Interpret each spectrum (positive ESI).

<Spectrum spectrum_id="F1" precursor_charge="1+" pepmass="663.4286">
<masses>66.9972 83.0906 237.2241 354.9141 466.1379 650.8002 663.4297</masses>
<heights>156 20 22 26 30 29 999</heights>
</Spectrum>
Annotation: Ion formula probably C32H64NaO12+. This ion alone may not settle the call. Elutes at 641 s.

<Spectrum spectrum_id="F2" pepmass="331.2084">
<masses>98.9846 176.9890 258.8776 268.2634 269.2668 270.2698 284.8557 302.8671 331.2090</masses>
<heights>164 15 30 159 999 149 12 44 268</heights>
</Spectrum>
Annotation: Ion formula probably C15H32NaO6+. This ion alone may not settle the call. Some main peaks are unassigned, so the spectrum may be mixed. Elutes at 640 s.

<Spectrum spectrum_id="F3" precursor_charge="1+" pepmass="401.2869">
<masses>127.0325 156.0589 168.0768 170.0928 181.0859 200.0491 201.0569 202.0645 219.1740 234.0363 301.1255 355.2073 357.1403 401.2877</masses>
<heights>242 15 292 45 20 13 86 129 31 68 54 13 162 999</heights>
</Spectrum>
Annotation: Fragments with one fitting formula: 170.0928 C7H12N3O2+, 168.0768 C7H10N3O2+. Elutes at 641 s.

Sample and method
Source: Vulcanidas insolatus
Mass spectrometer: Q Exactive
Preparation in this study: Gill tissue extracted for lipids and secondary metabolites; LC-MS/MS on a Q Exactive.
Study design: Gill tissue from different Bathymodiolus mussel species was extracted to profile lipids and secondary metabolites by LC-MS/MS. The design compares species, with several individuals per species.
Sample: material: gill tissue
Title: Bathymodiolus comp
Repository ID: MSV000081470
